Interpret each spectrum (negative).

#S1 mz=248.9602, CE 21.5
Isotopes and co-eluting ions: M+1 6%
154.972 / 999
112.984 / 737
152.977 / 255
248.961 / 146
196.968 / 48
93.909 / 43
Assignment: Reads as inorganic or metal-containing ion. Retention time: 1234 s.

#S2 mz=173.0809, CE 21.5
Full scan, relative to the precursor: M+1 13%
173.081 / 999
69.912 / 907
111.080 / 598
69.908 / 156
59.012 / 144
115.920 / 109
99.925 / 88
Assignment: Reads as inorganic or metal-containing ion. This scan alone may not settle the call. Retention time: 1236 s.

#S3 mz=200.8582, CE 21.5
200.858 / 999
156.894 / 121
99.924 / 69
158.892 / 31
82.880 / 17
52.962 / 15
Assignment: Reads as inorganic or metal-containing ion. Retention time: 1236 s.

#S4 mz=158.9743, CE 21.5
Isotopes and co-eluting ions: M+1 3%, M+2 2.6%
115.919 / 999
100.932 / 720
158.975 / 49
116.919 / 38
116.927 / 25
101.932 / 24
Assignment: Reads as inorganic or metal-containing ion. Retention time: 1234 s.

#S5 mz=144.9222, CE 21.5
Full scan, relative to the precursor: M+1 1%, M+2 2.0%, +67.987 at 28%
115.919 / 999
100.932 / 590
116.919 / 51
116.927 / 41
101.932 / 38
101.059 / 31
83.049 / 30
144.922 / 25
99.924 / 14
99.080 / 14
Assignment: Reads as inorganic or metal-containing ion. Retention time: 1234 s.

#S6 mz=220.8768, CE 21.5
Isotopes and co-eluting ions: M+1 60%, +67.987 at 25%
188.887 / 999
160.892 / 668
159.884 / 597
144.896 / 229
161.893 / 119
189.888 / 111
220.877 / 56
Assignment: Reads as inorganic or metal-containing ion. Retention time: 1235 s.

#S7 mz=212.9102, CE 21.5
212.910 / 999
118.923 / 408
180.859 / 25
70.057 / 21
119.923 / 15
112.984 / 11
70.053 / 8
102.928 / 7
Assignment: Reads as inorganic or metal-containing ion. Retention time: 1234 s.

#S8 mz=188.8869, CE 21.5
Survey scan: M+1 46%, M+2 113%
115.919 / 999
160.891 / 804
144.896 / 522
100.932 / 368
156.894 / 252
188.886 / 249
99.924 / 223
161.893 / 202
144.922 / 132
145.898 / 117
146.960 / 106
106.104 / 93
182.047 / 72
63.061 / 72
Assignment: Reads as inorganic or metal-containing ion. Retention time: 1233 s.

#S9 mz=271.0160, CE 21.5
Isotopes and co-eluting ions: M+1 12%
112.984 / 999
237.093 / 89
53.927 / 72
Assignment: Reads as inorganic or metal-containing ion. This scan alone may not settle the call. Retention time: 1236 s.

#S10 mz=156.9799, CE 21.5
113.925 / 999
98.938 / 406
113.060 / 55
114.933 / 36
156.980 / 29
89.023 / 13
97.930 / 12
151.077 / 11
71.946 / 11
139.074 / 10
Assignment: Reads as inorganic or metal-containing ion. Retention time: 1235 s.

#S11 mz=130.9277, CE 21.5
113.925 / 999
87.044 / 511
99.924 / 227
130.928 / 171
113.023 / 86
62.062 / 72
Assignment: Reads as inorganic or metal-containing ion. The spectrum may be mixed. Retention time: 1234 s.

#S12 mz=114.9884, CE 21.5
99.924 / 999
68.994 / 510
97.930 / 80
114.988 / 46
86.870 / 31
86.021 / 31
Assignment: Reads as inorganic or metal-containing ion. This scan alone may not settle the call. The spectrum may be mixed. Retention time: 1236 s.

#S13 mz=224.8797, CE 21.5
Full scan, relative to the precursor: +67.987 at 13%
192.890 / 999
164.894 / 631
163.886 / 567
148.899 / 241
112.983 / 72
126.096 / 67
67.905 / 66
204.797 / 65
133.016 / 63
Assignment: Reads as inorganic or metal-containing ion. Retention time: 1234 s.

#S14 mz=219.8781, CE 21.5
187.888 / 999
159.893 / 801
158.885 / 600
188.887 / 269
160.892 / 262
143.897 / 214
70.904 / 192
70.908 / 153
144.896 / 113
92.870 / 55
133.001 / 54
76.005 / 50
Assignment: Reads as inorganic or metal-containing ion. Retention time: 1235 s.

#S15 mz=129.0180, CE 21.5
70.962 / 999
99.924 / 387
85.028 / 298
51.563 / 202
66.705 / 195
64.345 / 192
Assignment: Reads as inorganic or metal-containing ion. This scan alone may not settle the call. The spectrum may be mixed. Retention time: 1236 s.

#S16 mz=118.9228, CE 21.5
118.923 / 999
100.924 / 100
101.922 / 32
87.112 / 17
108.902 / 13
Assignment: Reads as inorganic or metal-containing ion. Retention time: 1236 s.

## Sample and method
Source: Solanum lycopersicum
Instrument: Thermo Q Exactive Plus Orbitrap
Sample metadata: method: C30 reversed phase, negative mode; extract: isopropanol/chloroform/methanol lipid extraction; strain: Moneymaker; treatment: hypoxia (48 h waterlogging); material: roots; chromatography: Reversed phase; Thermo Accucore C30 (150 x 2.1mm,2.6um)
Study: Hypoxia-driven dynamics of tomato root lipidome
